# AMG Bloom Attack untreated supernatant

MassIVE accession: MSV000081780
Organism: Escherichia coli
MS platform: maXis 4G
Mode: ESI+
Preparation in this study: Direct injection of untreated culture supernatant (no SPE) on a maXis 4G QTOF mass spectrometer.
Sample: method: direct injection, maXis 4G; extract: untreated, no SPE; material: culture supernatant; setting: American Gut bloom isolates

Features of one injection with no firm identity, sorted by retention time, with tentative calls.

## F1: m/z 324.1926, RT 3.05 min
95.0609 1 "C5H7N2+", 118.0545 1, 120.0824 7, 121.0795 3, 131.0710 1 "C6H11O3+", 132.0791 4
137.0708 11 "C7H9N2O+", 147.0598 1, 150.0744 2, 151.0871 3 "C8H11N2O+", 151.1261 6, 152.1146 2
153.0314 1, 153.1349 2, 163.0916 2, 164.0902 3, 167.1165 4, 176.0851 2
178.0871 14 "C10H12NO2+", 179.1190 22 "C10H15N2O+", 179.1499 1, 181.1245 2, 181.1372 3, 193.1369 2
207.1121 16 "C11H15N2O2+", 208.1139 4, 228.1435 1, 233.1710 1, 262.2120 2, 279.0719 2
284.1089 3, 293.1155 5, 293.1912 1, 295.1756 1, 302.1214 2, 324.1914 100 "C16H26N3O4+ (precursor)"
Likely formula C16H25N3O4 ([M+H]+, ion C16H26N3O4+). Likely class: Carboxylic acids and derivatives. A better scan would help confirm this. (p = 0.83)

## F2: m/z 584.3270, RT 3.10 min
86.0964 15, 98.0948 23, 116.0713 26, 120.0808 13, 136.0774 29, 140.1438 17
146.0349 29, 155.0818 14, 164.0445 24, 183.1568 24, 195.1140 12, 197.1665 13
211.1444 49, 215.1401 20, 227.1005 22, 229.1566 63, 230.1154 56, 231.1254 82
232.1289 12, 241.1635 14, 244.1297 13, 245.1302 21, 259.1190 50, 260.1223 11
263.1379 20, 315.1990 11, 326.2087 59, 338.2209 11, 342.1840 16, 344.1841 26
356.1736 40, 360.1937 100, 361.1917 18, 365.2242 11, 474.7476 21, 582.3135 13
Small ions: 140.1438 C9H18N+, 120.0808 C8H10N+, 116.0713 C5H10NO2+, 86.0964 C5H12N+.

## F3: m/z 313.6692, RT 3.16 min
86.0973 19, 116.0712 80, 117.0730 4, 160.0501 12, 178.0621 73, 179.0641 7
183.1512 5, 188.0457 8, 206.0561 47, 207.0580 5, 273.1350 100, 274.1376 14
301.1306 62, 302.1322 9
Small ions: 86.0973 C5H12N+.

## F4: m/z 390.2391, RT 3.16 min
91.0544 6 "C7H7+", 115.0544 4 "C9H7+", 118.0646 4 "C8H8N+", 120.0807 24 "C8H10N+", 130.0656 7 "C9H8N+", 132.0803 41 "C9H10N+"
188.1440 100 "C13H18N+", 189.1492 16, 231.1488 10 "C14H19N2O+", 245.1677 27, 273.1609 23 "C16H21N2O2+", 274.1627 6
277.1565 95 "C15H21N2O3+", 278.1598 15, 390.2385 63 "C21H32N3O4+ (precursor)"
Ion formula probably C21H32N3O4+. (p = 0.78)

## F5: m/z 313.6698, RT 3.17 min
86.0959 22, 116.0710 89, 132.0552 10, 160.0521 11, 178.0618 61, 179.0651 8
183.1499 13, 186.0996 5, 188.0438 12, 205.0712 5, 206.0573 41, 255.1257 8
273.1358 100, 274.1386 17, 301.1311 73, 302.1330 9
Small ions: 86.0959 C5H12N+.

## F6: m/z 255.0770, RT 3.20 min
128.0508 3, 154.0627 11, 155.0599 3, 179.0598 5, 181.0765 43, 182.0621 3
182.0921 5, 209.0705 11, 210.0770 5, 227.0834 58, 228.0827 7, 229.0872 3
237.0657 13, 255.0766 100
Ion formula C14H11N2O3+; adduct and structure open. A better scan would help confirm this.

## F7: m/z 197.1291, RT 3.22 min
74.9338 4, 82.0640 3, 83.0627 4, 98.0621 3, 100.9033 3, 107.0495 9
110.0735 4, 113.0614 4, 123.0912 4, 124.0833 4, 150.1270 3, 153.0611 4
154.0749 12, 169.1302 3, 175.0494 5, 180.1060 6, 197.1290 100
Ion formula probably C10H17N2O2+.

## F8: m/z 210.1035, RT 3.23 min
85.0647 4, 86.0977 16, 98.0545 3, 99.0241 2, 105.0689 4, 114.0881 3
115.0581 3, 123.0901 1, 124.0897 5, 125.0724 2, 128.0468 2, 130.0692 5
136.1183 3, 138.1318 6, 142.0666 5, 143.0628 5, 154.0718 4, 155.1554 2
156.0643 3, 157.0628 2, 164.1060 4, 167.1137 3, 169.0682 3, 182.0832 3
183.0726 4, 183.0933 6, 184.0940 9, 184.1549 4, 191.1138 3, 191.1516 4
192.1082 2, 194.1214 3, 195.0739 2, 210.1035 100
Ion formula probably C13H12N3+. A better scan would help confirm this.

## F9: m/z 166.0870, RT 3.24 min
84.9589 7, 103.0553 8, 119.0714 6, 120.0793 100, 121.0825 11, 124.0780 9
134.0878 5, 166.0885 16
Ion formula probably C9H12NO2+. A better scan would help confirm this.

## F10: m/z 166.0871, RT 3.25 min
84.9614 8, 103.0551 6 "C8H7+ (loss of CH5NO2)", 103.0702 5, 109.1044 5, 120.0801 100 "C8H10N+ (loss of CH2O2)", 122.0811 4
123.0927 5, 124.0865 13, 131.0521 7, 139.1197 8, 149.0604 4 "C9H9O2+ (loss of NH3)", 166.0860 23 "C9H12NO2+ (precursor)"
Ion formula C9H12NO2+; adduct and structure open. A better scan would help confirm this. (p = 0.96).
Chance of each structure: Cinnamic acid, O=C(O)C=Cc1ccccc1 as [M+NH4]+ 30%; Phenylalanine, NC(Cc1ccccc1)C(=O)O as [M+H]+ 4%; other 66%

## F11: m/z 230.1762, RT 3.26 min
86.0973 83 "C5H12N+", 87.1005 10, 99.0810 9 "C6H11O+", 132.1016 100 "C6H14NO2+ (loss of C6H10O)", 156.0648 4, 162.1063 5
181.1009 18, 182.0987 5, 183.1101 4, 184.1332 6 "C10H18NO2+ (loss of C2H6O)", 184.1686 5 "C11H22NO+ (loss of CH2O2)", 211.0887 4
211.1204 5, 224.1224 4, 230.1735 7 "C12H24NO3+ (precursor)"
Likely formula C12H23NO3 ([M+H]+, ion C12H24NO3+). Likely class: Carboxylic acids and derivatives. A better scan would help confirm this. (p = 0.93)

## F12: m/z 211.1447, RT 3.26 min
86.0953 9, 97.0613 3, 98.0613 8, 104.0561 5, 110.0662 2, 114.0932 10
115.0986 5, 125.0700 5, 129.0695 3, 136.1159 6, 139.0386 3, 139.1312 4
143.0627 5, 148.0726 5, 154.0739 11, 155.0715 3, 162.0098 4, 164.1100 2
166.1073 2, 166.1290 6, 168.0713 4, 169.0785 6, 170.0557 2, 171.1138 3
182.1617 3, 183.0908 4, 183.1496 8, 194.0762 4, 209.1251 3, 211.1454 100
[M+H]+ of C11H18N2O2; a weak lead is Cyclo(proline-leucine), CC(C)CC1NC(=O)C2CCCN2C1=O or something close to it.

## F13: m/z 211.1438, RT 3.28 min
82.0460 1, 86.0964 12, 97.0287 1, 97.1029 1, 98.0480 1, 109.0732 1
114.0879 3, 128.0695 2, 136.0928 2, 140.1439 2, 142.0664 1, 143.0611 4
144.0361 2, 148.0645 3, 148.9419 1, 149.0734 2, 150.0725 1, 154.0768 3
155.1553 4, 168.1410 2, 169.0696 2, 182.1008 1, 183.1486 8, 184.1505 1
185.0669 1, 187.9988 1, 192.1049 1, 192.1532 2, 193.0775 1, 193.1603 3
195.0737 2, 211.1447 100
Ion formula probably C11H19N2O2+.

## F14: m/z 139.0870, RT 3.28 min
80.0383 7, 95.0834 5, 96.0691 6, 109.0765 19 "C6H9N2+ (loss of CH2O)", 110.0613 9, 110.0784 6
113.1104 7, 121.0757 39 "C7H9N2+ (loss of H2O)", 122.0776 11, 139.0880 100 "C7H11N2O+ (precursor)"
Likely formula C7H10N2O ([M+H]+, ion C7H11N2O+). A better scan would help confirm this. (p = 0.89).
Chance of each structure for C7H10N2O [M+H]+: [(2-methyl-3-pyridinyl)amino]methanol, Cc1ncccc1NCO 5%; (3-amino-5-methyl-4-pyridinyl)methanol, Cc1cncc(N)c1CO 5%; (5-ethylpyrazin-2-yl)methanol, CCc1cnc(CO)cn1 (in silico) 3%; other 87%

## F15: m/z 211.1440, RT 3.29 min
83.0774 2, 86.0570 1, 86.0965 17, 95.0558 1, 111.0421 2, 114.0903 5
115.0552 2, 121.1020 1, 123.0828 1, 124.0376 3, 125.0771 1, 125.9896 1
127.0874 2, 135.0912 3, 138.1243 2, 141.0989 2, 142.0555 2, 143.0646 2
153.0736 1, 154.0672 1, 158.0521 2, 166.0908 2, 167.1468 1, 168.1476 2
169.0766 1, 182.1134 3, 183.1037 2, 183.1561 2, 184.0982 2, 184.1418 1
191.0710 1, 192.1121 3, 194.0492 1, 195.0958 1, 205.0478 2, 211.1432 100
Ion formula probably C11H19N2O2+.

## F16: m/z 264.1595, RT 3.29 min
86.0928 5, 120.0807 100 "C8H10N+", 166.0866 90 "C9H12NO2+ (loss of C6H10O)", 167.0890 25, 168.0845 5, 208.9775 5
[M+H]+ of C15H21NO3; a weak lead is Phe-C6:0, CCCCCC(=O)NC(Cc1ccccc1)C(=O)O or something close to it. Likely class: Carboxylic acids and derivatives. A better scan would help confirm this. (p = 0.64).
Chance of each structure for C15H21NO3 [M+H]+: Phe-C6:0, CCCCCC(=O)NC(Cc1ccccc1)C(=O)O 38%; 2-(4-methylpentanoylamino)-3-phenylpropanoic acid, CC(C)CCC(=O)NC(Cc1ccccc1)C(=O)O 19%; other 43%
